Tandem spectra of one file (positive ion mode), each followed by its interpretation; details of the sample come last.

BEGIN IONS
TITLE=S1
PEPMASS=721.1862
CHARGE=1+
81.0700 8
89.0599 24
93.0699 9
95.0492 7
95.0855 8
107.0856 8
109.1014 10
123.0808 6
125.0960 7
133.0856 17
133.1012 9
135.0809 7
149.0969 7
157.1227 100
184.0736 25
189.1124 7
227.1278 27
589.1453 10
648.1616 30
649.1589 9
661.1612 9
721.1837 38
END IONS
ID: By mass alone: 149.0969 C10H13O+, 109.1014 C8H13+, 107.0856 C8H11+, 95.0855 C7H11+, 93.0699 C7H9+, 89.0599 C4H9O2+, 81.0700 C6H9+. Commonly read as 89.0599 (polyethylene glycol unit), though other structures fit. Formula: undetermined. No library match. Retention 3.3 min.

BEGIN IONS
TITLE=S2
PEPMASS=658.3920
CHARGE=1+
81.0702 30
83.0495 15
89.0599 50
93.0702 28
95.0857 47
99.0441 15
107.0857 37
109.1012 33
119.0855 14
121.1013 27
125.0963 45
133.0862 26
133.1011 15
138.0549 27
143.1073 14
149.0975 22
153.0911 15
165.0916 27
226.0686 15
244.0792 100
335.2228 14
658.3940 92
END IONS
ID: By mass alone: 143.1073 C8H15O2+, 121.1013 C9H13+, 119.0855 C9H11+, 109.1012 C8H13+, 107.0857 C8H11+, 95.0857 C7H11+, 93.0702 C7H9+, 89.0599 C4H9O2+, 81.0702 C6H9+. Commonly read as 89.0599 (polyethylene glycol unit), though other structures fit. Formula candidates: C30H61NO12P+ 0.09. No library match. Retention 3.4 min.

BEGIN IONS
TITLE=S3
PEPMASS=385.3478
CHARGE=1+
60.0813 17
67.0546 19 C5H7+
69.0704 15 C5H9+
81.0702 40 C6H9+
83.0858 36 C6H11+
85.0286 18
85.0650 24 C5H9O+
93.0700 13 C7H9+
95.0857 100 C7H11+
105.0336 13 C7H5O+
107.0856 18 C8H11+
109.1013 81 C8H13+
121.1013 19 C9H13+
123.1169 21 C9H15+
133.1013 17
135.1170 13 C10H15+
149.0600 21
159.1169 14 C12H15+
165.1640 22 C12H21+
183.1745 26 C12H23O+
201.1124 13
385.3477 19 C27H45O+ precursor
END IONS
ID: Tentative composition C27H45O+. Retention 3.4 min.

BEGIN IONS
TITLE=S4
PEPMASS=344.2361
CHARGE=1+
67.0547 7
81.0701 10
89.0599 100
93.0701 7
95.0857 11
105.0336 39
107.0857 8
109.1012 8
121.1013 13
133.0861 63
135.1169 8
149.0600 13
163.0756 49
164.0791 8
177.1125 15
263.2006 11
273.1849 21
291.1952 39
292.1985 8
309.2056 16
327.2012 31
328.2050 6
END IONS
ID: By mass alone: 135.1169 C10H15+, 121.1013 C9H13+, 109.1012 C8H13+, 107.0857 C8H11+, 95.0857 C7H11+, 93.0701 C7H9+, 89.0599 C4H9O2+, 81.0701 C6H9+, 67.0547 C5H7+. Commonly read as 89.0599 (polyethylene glycol unit), though other structures fit. Formula: undetermined. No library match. Retention 3.4 min.

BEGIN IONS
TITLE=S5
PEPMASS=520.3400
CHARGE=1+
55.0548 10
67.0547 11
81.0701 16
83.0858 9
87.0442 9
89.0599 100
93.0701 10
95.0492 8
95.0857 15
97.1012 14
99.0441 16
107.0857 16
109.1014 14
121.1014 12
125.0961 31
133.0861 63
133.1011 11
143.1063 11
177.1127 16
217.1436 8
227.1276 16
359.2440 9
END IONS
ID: By mass alone: 121.1014 C9H13+, 109.1014 C8H13+, 107.0857 C8H11+, 97.1012 C7H13+, 95.0857 C7H11+, 93.0701 C7H9+, 89.0599 C4H9O2+, 87.0442 C4H7O2+, 83.0858 C6H11+, 81.0701 C6H9+, 67.0547 C5H7+, 55.0548 C4H7+. Commonly read as 89.0599 (polyethylene glycol unit), though other structures fit. Formula candidates: C26H51NO7P+ 0.34. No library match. Retention 3.4 min.

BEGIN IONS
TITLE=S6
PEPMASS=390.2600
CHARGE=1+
57.0705 13 C4H9+
67.0548 6 C5H7+
71.0859 19 C5H11+
81.0702 9 C6H9+
83.0857 8 C6H11+
85.0286 74 C4H5O2+
89.0599 11
93.0701 7 C7H9+
95.0857 9 C7H11+
107.0856 6 C8H11+
109.1013 8 C8H13+
111.0805 6 C7H11O+
125.0963 7 C8H13O+
131.0859 6 C10H11+
149.0236 100 C8H5O3+
167.0342 13 C8H7O4+
175.0967 6 C8H15O4+
263.2007 7 C17H27O2+
281.2111 16 C17H29O3+
355.2118 11
355.2501 7
390.2658 18 C23H36NO4+ precursor
END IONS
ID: Tentative composition C23H36NO4+. Retention 3.5 min.

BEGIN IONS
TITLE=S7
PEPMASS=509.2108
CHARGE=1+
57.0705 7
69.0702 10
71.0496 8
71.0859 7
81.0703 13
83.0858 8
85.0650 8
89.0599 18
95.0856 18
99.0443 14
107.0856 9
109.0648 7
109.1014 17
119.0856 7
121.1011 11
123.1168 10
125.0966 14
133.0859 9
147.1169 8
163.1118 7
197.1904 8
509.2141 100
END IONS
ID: By mass alone: 147.1169 C11H15+, 123.1168 C9H15+, 121.1011 C9H13+, 119.0856 C9H11+, 109.1014 C8H13+, 107.0856 C8H11+, 95.0856 C7H11+, 89.0599 C4H9O2+, 83.0858 C6H11+, 81.0703 C6H9+, 71.0859 C5H11+, 69.0702 C5H9+, 57.0705 C4H9+. Commonly read as 89.0599 (polyethylene glycol unit), though other structures fit. Formula: undetermined. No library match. Retention 3.7 min.

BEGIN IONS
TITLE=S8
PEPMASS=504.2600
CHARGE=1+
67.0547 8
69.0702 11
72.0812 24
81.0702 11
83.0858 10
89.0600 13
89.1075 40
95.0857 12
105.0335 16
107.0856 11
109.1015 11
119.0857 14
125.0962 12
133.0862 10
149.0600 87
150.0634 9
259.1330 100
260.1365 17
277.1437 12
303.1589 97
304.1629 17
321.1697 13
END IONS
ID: By mass alone: 119.0857 C9H11+, 109.1015 C8H13+, 107.0856 C8H11+, 95.0857 C7H11+, 89.1075 C4H13N2+, 89.0600 C4H9O2+, 83.0858 C6H11+, 81.0702 C6H9+, 72.0812 C4H10N+, 69.0702 C5H9+, 67.0547 C5H7+. Formula: undetermined. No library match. Retention 3.7 min.

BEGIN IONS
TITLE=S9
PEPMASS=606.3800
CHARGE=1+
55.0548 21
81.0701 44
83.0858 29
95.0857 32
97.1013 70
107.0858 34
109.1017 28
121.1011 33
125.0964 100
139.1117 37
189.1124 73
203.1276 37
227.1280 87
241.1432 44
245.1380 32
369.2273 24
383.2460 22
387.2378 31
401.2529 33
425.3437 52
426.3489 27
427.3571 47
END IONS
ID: By mass alone: 121.1011 C9H13+, 109.1017 C8H13+, 107.0858 C8H11+, 97.1013 C7H13+, 95.0857 C7H11+, 83.0858 C6H11+, 81.0701 C6H9+, 55.0548 C4H7+. Formula: undetermined. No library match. Retention 3.7 min.

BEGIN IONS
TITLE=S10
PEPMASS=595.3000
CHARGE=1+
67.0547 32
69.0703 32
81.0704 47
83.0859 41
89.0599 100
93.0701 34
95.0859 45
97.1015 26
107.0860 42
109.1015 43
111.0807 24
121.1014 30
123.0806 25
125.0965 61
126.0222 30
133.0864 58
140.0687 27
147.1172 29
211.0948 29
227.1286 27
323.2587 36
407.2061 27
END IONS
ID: By mass alone: 147.1172 C11H15+, 121.1014 C9H13+, 109.1015 C8H13+, 107.0860 C8H11+, 97.1015 C7H13+, 95.0859 C7H11+, 93.0701 C7H9+, 89.0599 C4H9O2+, 83.0859 C6H11+, 81.0704 C6H9+, 69.0703 C5H9+, 67.0547 C5H7+. Commonly read as 89.0599 (polyethylene glycol unit), though other structures fit. Formula: undetermined. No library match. Retention 3.8 min.

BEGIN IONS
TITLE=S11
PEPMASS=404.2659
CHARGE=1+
57.0704 32 C4H9+
67.0546 7 C5H7+
79.0546 10 C6H7+
81.0701 22 C6H9+
95.0857 25 C7H11+
105.0338 10 C7H5O+
105.0700 12 C8H9+
109.1014 11 C8H13+
123.0806 77 C8H11O+
124.0840 7
127.1119 25 C8H15O+
141.0912 24 C8H13O2+
149.0600 42 C9H9O2+
151.0757 21 C9H11O2+
169.0861 16 C9H13O3+
187.0968 31 C9H15O4+
193.0646 11 C14H9O+
201.1487 100 C11H21O3+
202.1521 13
243.1230 36 C12H19O5+
369.2278 96 C20H33O6+ (loss of H2O + NH3)
370.2312 24
END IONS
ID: C20H38NO7+; most likely C20H34O7 as [M+NH4]+. No structure assigned. This scan alone may not settle the call. Retention 3.8 min.

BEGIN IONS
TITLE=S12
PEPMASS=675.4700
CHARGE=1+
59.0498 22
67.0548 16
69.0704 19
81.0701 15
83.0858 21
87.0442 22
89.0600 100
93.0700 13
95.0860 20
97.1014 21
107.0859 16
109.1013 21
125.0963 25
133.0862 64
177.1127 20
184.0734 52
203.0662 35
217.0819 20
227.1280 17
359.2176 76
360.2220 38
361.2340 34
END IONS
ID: By mass alone: 109.1013 C8H13+, 107.0859 C8H11+, 97.1014 C7H13+, 95.0860 C7H11+, 93.0700 C7H9+, 89.0600 C4H9O2+, 87.0442 C4H7O2+, 83.0858 C6H11+, 81.0701 C6H9+, 69.0704 C5H9+, 67.0548 C5H7+, 59.0498 C3H7O+. Commonly read as 89.0600 (polyethylene glycol unit), though other structures fit. Formula: undetermined. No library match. Retention 4.0 min.

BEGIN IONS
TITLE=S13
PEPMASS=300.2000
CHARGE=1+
57.0705 7 C4H9+
67.0548 5 C5H7+
69.0703 7 C5H9+
71.0860 6 C5H11+
81.0702 13 C6H9+
83.0858 7 C6H11+
89.0599 100 C4H9O2+
93.0702 5 C7H9+
95.0857 14 C7H11+
97.1015 7 C7H13+
107.0855 5 C8H11+
109.1014 10 C8H13+
121.1012 5 C9H13+
123.1169 5 C9H15+
133.0861 51
153.0549 5 C8H9O3+
155.1069 5 C9H15O2+
177.1125 15
195.1382 21
282.2787 17
283.1763 37 C12H27O7+ (loss of NH3)
284.1750 5
END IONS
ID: [M+NH4]+ of C12H26O7; best candidate, uncertain: Hexaethylene glycol, OCCOCCOCCOCCOCCOCCO. This scan alone may not settle the call. Retention 4.0 min.
Ranked candidates for C12H26O7 [M+NH4]+: Hexaethylene glycol, OCCOCCOCCOCCOCCOCCO, p=0.61 | none of these, p=0.39

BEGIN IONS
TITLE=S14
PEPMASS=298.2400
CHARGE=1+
55.0548 19 C4H7+
57.0705 61 C4H9+
67.0547 53 C5H7+
69.0703 43 C5H9+
71.0859 46 C5H11+
79.0545 22 C6H7+
81.0702 100 C6H9+
83.0858 43 C6H11+
87.0442 21 C4H7O2+
93.0701 31 C7H9+
95.0857 89 C7H11+
97.1014 30 C7H13+
107.0857 32 C8H11+
109.1014 49 C8H13+
121.1014 48 C9H13+
123.1169 31 C9H15+
135.1170 36 C10H15+
141.1274 20 C9H17O+
149.1329 19 C11H17+
155.1434 20 C10H19O+
261.2213 33
279.2318 69
END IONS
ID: Tentative composition C17H32NO3+. This ion alone may not settle the call. Retention 4.0 min.

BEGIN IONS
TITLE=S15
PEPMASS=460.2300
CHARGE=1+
57.0705 41 C4H9+
69.0703 50 C5H9+
81.0702 62 C6H9+
83.0860 41 C6H11+
89.0597 44
93.0701 29 C7H9+
95.0857 67 C7H11+
97.1014 32 C7H13+
105.0337 93 C7H5O+
105.0700 31 C8H9+
107.0857 40 C8H11+
109.1013 57 C8H13+
119.0858 71 C9H11+
121.1014 33 C9H13+
125.0967 32 C8H13O+
133.1014 36
149.0600 100 C9H9O2+
169.1013 42 C13H13+
233.1175 69 C14H17O3+
251.1273 49 C14H19O4+
277.1434 90 C16H21O4+
443.3142 31
END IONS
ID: C25H34NO7+; most likely C25H30O7 as [M+NH4]+. No structure assigned. This scan alone may not settle the call. Retention 4.0 min.

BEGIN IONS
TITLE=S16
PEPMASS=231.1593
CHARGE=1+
57.0704 8 C4H9+
73.0289 5 C3H5O2+
101.0235 100 C4H5O3+
102.0268 4
130.0251 3
148.0870 4
149.0707 3
173.0314 3
189.1134 3
190.0975 3
END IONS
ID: [M+H]+ of C12H22O4; best candidate, uncertain: Dibutyl succinate, CCCCOC(=O)CCC(=O)OCCCC. Likely class: Fatty Acyls. Retention 4.1 min.
Ranked candidates for C12H22O4 [M+H]+: Dibutyl succinate, CCCCOC(=O)CCC(=O)OCCCC, p=0.66 | bis(2-methylpropyl) 2-methylpropanedioate, CC(C)COC(=O)C(C)C(=O)OCC(C)C, p=0.04 | none of these, p=0.30

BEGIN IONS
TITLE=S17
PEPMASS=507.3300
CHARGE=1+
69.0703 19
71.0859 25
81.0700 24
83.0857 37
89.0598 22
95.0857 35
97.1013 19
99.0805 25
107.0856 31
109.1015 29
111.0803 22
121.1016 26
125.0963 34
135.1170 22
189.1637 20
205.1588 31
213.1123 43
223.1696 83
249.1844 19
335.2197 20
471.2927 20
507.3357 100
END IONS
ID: By mass alone: 135.1170 C10H15+, 121.1016 C9H13+, 109.1015 C8H13+, 107.0856 C8H11+, 97.1013 C7H13+, 95.0857 C7H11+, 89.0598 C4H9O2+, 83.0857 C6H11+, 81.0700 C6H9+, 71.0859 C5H11+, 69.0703 C5H9+. Commonly read as 89.0598 (polyethylene glycol unit), though other structures fit. Formula candidates: C29H47O7+ 0.24. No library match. Retention 4.1 min.

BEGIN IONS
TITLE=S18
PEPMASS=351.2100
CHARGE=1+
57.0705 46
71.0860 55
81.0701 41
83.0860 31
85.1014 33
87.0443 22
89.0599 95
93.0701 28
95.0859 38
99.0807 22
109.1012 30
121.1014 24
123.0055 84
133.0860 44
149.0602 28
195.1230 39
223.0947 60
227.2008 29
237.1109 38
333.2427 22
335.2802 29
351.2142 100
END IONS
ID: By mass alone: 121.1014 C9H13+, 109.1012 C8H13+, 95.0859 C7H11+, 93.0701 C7H9+, 89.0599 C4H9O2+, 87.0443 C4H7O2+, 85.1014 C6H13+, 83.0860 C6H11+, 81.0701 C6H9+, 71.0860 C5H11+, 57.0705 C4H9+. Commonly read as 89.0599 (polyethylene glycol unit), though other structures fit. Formula: undetermined. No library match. Retention 4.1 min.

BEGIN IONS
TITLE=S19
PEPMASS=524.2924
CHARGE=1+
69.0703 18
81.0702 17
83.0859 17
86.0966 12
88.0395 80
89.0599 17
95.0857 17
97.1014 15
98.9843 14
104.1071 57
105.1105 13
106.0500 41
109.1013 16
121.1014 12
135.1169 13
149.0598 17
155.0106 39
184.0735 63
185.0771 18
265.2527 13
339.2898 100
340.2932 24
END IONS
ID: By mass alone: 135.1169 C10H15+, 121.1014 C9H13+, 109.1013 C8H13+, 106.0500 C3H8NO3+, 104.1071 C5H14NO+, 97.1014 C7H13+, 95.0857 C7H11+, 89.0599 C4H9O2+, 88.0395 C3H6NO2+, 86.0966 C5H12N+, 83.0859 C6H11+, 81.0702 C6H9+, 69.0703 C5H9+. Commonly read as 104.1071 (choline), 89.0599 (polyethylene glycol unit), though other structures fit. Formula: undetermined. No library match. Retention 4.2 min.

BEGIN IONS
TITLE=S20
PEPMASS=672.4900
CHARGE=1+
57.0705 16 C4H9+
69.0703 4
71.0859 15 C5H11+
73.0652 4
81.0701 4 C6H9+
83.0858 5 C6H11+
85.1014 10 C6H13+
87.0443 20 C4H7O2+
89.0599 50 C4H9O2+
95.0857 9 C7H11+
97.1014 5 C7H13+
109.1014 10 C8H13+
117.0911 3
123.1170 7 C9H15+
129.0547 5 C6H9O3+
133.0861 28
177.1125 8 C8H17O4+
179.1797 5 C13H23+
241.2165 100 C15H29O2+
242.2198 15
372.1675 3
373.1620 5
END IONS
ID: C33H70NO12+; most likely C33H66O12 as [M+NH4]+. No structure assigned. This scan alone may not settle the call. Retention 4.4 min.
Ranked candidates for C33H66O12 [M+NH4]+: CCCCCCCCCCCCCOCCOCCOCCOCCOCCOCCOCCOCCOCCOCC(=O)O, p=0.38 | none of these, p=0.62

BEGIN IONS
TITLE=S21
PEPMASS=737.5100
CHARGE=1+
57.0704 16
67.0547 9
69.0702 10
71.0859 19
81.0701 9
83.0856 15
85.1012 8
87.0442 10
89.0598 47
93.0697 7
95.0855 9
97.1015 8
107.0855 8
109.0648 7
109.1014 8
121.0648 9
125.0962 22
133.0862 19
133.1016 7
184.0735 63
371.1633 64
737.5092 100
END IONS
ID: By mass alone: 109.1014 C8H13+, 107.0855 C8H11+, 97.1015 C7H13+, 95.0855 C7H11+, 93.0697 C7H9+, 89.0598 C4H9O2+, 87.0442 C4H7O2+, 85.1012 C6H13+, 83.0856 C6H11+, 81.0701 C6H9+, 71.0859 C5H11+, 69.0702 C5H9+, 67.0547 C5H7+, 57.0704 C4H9+. Commonly read as 89.0598 (polyethylene glycol unit), though other structures fit. Formula: undetermined. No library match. Retention 4.4 min.

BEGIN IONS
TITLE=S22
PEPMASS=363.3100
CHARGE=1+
57.0705 85 C4H9+
69.0703 8 C5H9+
71.0859 72 C5H11+
81.0702 6 C6H9+
83.0858 7 C6H11+
85.1014 51 C6H13+
89.0599 98
95.0857 8 C7H11+
97.1014 8 C7H13+
99.1171 7 C7H15+
107.0704 7 C4H11O3+
109.1014 12 C8H13+
111.1170 5 C8H15+
123.1169 9 C9H15+
133.0861 43
151.0968 8 C6H15O4+
177.1127 7
179.1799 5 C13H23+
195.1229 39 C8H19O5+
241.2165 100
321.2390 4
363.3109 8 C20H43O5+ precursor
END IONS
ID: The ion is C20H43O5+. Likely class: Organooxygen compounds. Retention 4.4 min.

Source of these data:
Sample origin: Homo sapiens
Acquired on: Q Exactive
Method: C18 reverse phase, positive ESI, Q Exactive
Time: day 4
Extract: ethanol-water (9:1)
Material: feces
